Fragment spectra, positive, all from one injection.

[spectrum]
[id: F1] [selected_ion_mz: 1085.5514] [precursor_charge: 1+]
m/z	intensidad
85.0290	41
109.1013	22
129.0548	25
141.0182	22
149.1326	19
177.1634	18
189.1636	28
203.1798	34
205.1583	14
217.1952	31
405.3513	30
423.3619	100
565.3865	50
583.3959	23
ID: C54H85O22+; most likely C54H84O22 as [M+H]+. No structure assigned. Observed at 397 s.
Peak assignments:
m/z 85.0290 C4H5O2+
m/z 109.1013 C8H13+
m/z 129.0548 C6H9O3+
m/z 141.0182 C6H5O4+
m/z 149.1326 C11H17+
m/z 177.1634 C13H21+
m/z 203.1798 C15H23+
m/z 205.1583 C14H21O+
m/z 217.1952 C16H25+
m/z 405.3513 C30H45+
m/z 423.3619 C30H47O+

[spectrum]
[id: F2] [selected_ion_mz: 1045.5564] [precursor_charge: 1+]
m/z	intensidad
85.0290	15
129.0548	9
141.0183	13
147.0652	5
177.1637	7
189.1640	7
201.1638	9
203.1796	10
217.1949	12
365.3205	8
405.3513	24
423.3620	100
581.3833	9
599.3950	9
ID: C52H85O21+; most likely C52H84O21 as [M+H]+. No structure assigned. Observed at 399 s.
Peak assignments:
m/z 85.0290 C4H5O2+
m/z 129.0548 C6H9O3+
m/z 141.0183 C6H5O4+
m/z 147.0652 C6H11O4+
m/z 177.1637 C13H21+
m/z 201.1638 C15H21+
m/z 203.1796 C15H23+
m/z 217.1949 C16H25+
m/z 365.3205 C27H41+
m/z 405.3513 C30H45+
m/z 423.3620 C30H47O+
m/z 581.3833 C36H53O6+
m/z 599.3950 C36H55O7+

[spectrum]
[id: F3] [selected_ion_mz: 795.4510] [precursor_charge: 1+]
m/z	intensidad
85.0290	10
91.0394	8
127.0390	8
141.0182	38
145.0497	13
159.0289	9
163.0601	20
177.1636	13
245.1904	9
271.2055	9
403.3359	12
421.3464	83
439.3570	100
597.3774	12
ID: C42H67O14+; most likely C42H66O14 as [M+H]+. No structure assigned. Observed at 401 s.
Peak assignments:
m/z 85.0290 C4H5O2+
m/z 91.0394 C3H7O3+
m/z 127.0390 C6H7O3+
m/z 141.0182 C6H5O4+
m/z 145.0497 C6H9O4+
m/z 159.0289 C6H7O5+
m/z 163.0601 C6H11O5+
m/z 177.1636 C13H21+
m/z 245.1904 C17H25O+
m/z 271.2055 C19H27O+
m/z 403.3359 C30H43+
m/z 421.3464 C30H45O+
m/z 439.3570 C30H47O2+
m/z 597.3774 C36H53O7+
Chance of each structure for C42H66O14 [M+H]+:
CC1(C)CC(=O)C2(C)CCC3(C)C(=CCC4C5(C)CCC(OC6OC(C(=O)O)C(O)C(O)C6OC6OC(CO)C(O)C(O)C6O)C(C)(CO)C5CCC43C)C2C1 11%
other 89%

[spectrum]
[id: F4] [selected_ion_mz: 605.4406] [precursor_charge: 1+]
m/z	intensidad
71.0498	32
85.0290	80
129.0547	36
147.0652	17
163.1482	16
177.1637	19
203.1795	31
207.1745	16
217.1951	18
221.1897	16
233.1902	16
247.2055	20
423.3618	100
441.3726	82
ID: C36H61O7+; most likely C36H60O7 as [M+H]+. No structure assigned. Observed at 403 s.
Peak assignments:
m/z 71.0498 C4H7O+
m/z 85.0290 C4H5O2+
m/z 129.0547 C6H9O3+
m/z 147.0652 C6H11O4+
m/z 163.1482 C12H19+
m/z 177.1637 C13H21+
m/z 203.1795 C15H23+
m/z 207.1745 C14H23O+
m/z 217.1951 C16H25+
m/z 221.1897 C15H25O+
m/z 233.1902 C16H25O+
m/z 247.2055 C17H27O+
m/z 423.3618 C30H47O+
m/z 441.3726 C30H49O2+

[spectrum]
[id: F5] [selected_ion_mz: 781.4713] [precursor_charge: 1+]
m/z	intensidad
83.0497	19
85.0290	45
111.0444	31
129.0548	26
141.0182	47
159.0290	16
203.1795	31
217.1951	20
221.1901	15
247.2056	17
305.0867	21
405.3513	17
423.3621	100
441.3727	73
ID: C42H69O13+; most likely C42H68O13 as [M+H]+. No structure assigned. Observed at 404 s.
Peak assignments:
m/z 83.0497 C5H7O+
m/z 85.0290 C4H5O2+
m/z 111.0444 C6H7O2+
m/z 129.0548 C6H9O3+
m/z 141.0182 C6H5O4+
m/z 159.0290 C6H7O5+
m/z 203.1795 C15H23+
m/z 217.1951 C16H25+
m/z 221.1901 C15H25O+
m/z 247.2056 C17H27O+
m/z 305.0867 C12H17O9+
m/z 405.3513 C30H45+
m/z 423.3621 C30H47O+
m/z 441.3727 C30H49O2+

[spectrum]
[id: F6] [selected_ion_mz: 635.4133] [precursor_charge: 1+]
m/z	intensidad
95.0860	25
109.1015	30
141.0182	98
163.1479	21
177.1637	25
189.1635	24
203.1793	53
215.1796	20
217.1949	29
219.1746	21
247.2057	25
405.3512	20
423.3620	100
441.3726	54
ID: C36H59O9+; most likely C36H58O9 as [M+H]+. No structure assigned. Observed at 405 s.
Peak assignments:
m/z 95.0860 C7H11+
m/z 109.1015 C8H13+
m/z 141.0182 C6H5O4+
m/z 163.1479 C12H19+
m/z 177.1637 C13H21+
m/z 203.1793 C15H23+
m/z 215.1796 C16H23+
m/z 217.1949 C16H25+
m/z 219.1746 C15H23O+
m/z 247.2057 C17H27O+
m/z 405.3512 C30H45+
m/z 423.3620 C30H47O+
m/z 441.3726 C30H49O2+
Chance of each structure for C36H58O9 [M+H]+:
soyasapogenol B 3-O-beta-glucuronide, CC1(C)CC(O)C2(C)CCC3(C)C(=CCC4C5(C)CCC(OC6OC(C(=O)O)C(O)C(O)C6O)C(C)(CO)C5CCC43C)C2C1 17%
other 83%

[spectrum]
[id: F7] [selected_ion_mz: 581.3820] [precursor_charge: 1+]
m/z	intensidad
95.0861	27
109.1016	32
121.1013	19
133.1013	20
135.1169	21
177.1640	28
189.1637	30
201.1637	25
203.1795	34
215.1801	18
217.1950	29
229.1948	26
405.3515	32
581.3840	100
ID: Ion formula probably C36H53O6+. Observed at 405 s.
Peak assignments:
m/z 95.0861 C7H11+
m/z 109.1016 C8H13+
m/z 121.1013 C9H13+
m/z 133.1013 C10H13+
m/z 135.1169 C10H15+
m/z 177.1640 C13H21+
m/z 201.1637 C15H21+
m/z 203.1795 C15H23+
m/z 215.1801 C16H23+
m/z 217.1950 C16H25+
m/z 229.1948 C17H25+
m/z 405.3515 C30H45+
m/z 581.3840 C36H53O6+ (precursor)

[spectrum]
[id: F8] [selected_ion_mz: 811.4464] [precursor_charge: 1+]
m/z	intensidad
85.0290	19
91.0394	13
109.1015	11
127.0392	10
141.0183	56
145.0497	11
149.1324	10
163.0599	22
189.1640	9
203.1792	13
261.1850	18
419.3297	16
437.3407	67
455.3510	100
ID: C42H67O15+; most likely C42H66O15 as [M+H]+. No structure assigned. Observed at 408 s.
Peak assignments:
m/z 85.0290 C4H5O2+
m/z 91.0394 C3H7O3+
m/z 109.1015 C8H13+
m/z 127.0392 C6H7O3+
m/z 141.0183 C6H5O4+
m/z 145.0497 C6H9O4+
m/z 149.1324 C11H17+
m/z 163.0599 C6H11O5+
m/z 203.1792 C15H23+
m/z 261.1850 C17H25O2+
m/z 419.3297 C30H43O+
m/z 437.3407 C30H45O2+
m/z 455.3510 C30H47O3+
Chance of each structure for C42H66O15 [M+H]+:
Azukisaponin III, CC1(C(=O)O)CCC2(C)CCC3(C)C(=CCC4C5(C)CCC(OC6OC(C(=O)O)C(O)C(O)C6OC6OC(CO)C(O)C(O)C6O)C(C)(CO)C5CCC43C)C2C1 12%
other 88%

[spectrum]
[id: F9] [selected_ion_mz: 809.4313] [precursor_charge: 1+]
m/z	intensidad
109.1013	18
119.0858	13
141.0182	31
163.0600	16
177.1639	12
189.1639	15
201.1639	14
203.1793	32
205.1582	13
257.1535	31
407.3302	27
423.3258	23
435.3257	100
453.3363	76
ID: C42H65O15+; most likely C42H64O15 as [M+H]+. No structure assigned. Observed at 409 s.
Peak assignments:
m/z 109.1013 C8H13+
m/z 119.0858 C9H11+
m/z 141.0182 C6H5O4+
m/z 163.0600 C6H11O5+
m/z 177.1639 C13H21+
m/z 201.1639 C15H21+
m/z 203.1793 C15H23+
m/z 205.1582 C14H21O+
m/z 257.1535 C17H21O2+
m/z 407.3302 C29H43O+
m/z 423.3258 C29H43O2+
m/z 435.3257 C30H43O2+
m/z 453.3363 C30H45O3+
Chance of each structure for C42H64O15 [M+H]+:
CC12CC(OC1=O)C1(C)CCC3(C)C(=CCC4C5(C)CCC(OC6OC(C(=O)O)C(O)C(O)C6OC6OC(CO)C(O)C(O)C6O)C(C)(CO)C5CCC43C)C1C2 23%
other 77%

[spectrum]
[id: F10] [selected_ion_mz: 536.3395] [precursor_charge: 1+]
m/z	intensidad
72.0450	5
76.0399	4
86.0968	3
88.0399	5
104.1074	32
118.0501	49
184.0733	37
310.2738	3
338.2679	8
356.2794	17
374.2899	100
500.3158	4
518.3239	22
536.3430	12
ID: Low-mass fragments fit 118.0501 C4H8NO3+, 104.1074 C5H14NO+, 88.0399 C3H6NO2+, 72.0450 C3H6NO+. Candidate ion formulas, none certain: C30H50NO5S+ (85% of fragment height). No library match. Observed at 420 s.

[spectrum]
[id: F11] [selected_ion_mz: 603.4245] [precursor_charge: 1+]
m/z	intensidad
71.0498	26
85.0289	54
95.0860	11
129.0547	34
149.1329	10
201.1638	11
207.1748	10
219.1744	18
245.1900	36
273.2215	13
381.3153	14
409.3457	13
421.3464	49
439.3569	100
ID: C36H59O7+; most likely C36H58O7 as [M+H]+. No structure assigned. Observed at 422 s.
Peak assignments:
m/z 71.0498 C4H7O+
m/z 85.0289 C4H5O2+
m/z 95.0860 C7H11+
m/z 129.0547 C6H9O3+
m/z 149.1329 C11H17+
m/z 201.1638 C15H21+
m/z 207.1748 C14H23O+
m/z 219.1744 C15H23O+
m/z 245.1900 C17H25O+
m/z 273.2215 C19H29O+
m/z 381.3153 C27H41O+
m/z 409.3457 C29H45O+
m/z 421.3464 C30H45O+
m/z 439.3569 C30H47O2+

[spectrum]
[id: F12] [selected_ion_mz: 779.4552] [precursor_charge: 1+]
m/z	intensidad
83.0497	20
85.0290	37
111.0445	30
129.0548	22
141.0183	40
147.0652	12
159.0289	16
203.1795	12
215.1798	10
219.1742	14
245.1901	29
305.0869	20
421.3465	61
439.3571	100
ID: C42H67O13+; most likely C42H66O13 as [M+H]+. No structure assigned. Observed at 424 s.
Peak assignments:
m/z 83.0497 C5H7O+
m/z 85.0290 C4H5O2+
m/z 111.0445 C6H7O2+
m/z 129.0548 C6H9O3+
m/z 141.0183 C6H5O4+
m/z 147.0652 C6H11O4+
m/z 159.0289 C6H7O5+
m/z 203.1795 C15H23+
m/z 215.1798 C16H23+
m/z 219.1742 C15H23O+
m/z 245.1901 C17H25O+
m/z 305.0869 C12H17O9+
m/z 421.3465 C30H45O+
m/z 439.3571 C30H47O2+

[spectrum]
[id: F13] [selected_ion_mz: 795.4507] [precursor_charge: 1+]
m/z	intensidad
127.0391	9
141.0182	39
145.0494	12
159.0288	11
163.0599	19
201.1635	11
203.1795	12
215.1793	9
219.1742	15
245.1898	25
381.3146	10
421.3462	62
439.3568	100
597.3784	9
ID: C42H67O14+; most likely C42H66O14 as [M+H]+. No structure assigned. Observed at 425 s.
Peak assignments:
m/z 127.0391 C6H7O3+
m/z 141.0182 C6H5O4+
m/z 145.0494 C6H9O4+
m/z 159.0288 C6H7O5+
m/z 163.0599 C6H11O5+
m/z 201.1635 C15H21+
m/z 203.1795 C15H23+
m/z 215.1793 C16H23+
m/z 219.1742 C15H23O+
m/z 245.1898 C17H25O+
m/z 381.3146 C27H41O+
m/z 421.3462 C30H45O+
m/z 439.3568 C30H47O2+
m/z 597.3784 C36H53O7+
Chance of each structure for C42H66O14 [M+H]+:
CC1(C)CC(=O)C2(C)CCC3(C)C(=CCC4C5(C)CCC(OC6OC(C(=O)O)C(O)C(O)C6OC6OC(CO)C(O)C(O)C6O)C(C)(CO)C5CCC43C)C2C1 11%
other 89%

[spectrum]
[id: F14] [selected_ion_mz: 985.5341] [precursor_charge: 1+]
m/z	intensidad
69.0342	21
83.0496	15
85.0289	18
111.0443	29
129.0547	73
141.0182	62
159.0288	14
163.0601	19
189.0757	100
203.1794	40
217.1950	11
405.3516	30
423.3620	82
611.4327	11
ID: C50H81O19+; most likely C50H80O19 as [M+H]+. No structure assigned. Observed at 425 s.
Peak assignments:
m/z 69.0342 C4H5O+
m/z 83.0496 C5H7O+
m/z 85.0289 C4H5O2+
m/z 111.0443 C6H7O2+
m/z 129.0547 C6H9O3+
m/z 141.0182 C6H5O4+
m/z 159.0288 C6H7O5+
m/z 163.0601 C6H11O5+
m/z 189.0757 C8H13O5+
m/z 203.1794 C15H23+
m/z 217.1950 C16H25+
m/z 405.3516 C30H45+
m/z 423.3620 C30H47O+
m/z 611.4327 C38H59O6+

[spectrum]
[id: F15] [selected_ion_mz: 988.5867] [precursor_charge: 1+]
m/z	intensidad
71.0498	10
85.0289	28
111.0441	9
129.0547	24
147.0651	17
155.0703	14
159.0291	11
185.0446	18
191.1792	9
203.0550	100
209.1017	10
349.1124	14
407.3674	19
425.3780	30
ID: Ion formula probably C50H86NO18+. Observed at 427 s.
Peak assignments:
m/z 71.0498 C4H7O+
m/z 85.0289 C4H5O2+
m/z 111.0441 C6H7O2+
m/z 129.0547 C6H9O3+
m/z 147.0651 C6H11O4+
m/z 155.0703 C8H11O3+
m/z 159.0291 C6H7O5+
m/z 185.0446 C8H9O5+
m/z 191.1792 C14H23+
m/z 203.0550 C8H11O6+
m/z 209.1017 C8H17O6+
m/z 349.1124 C14H21O10+
m/z 407.3674 C30H47+
m/z 425.3780 C30H49O+

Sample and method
Organism: Arachis hypogaea
Acquired on: Orbitrap Fusion
Sample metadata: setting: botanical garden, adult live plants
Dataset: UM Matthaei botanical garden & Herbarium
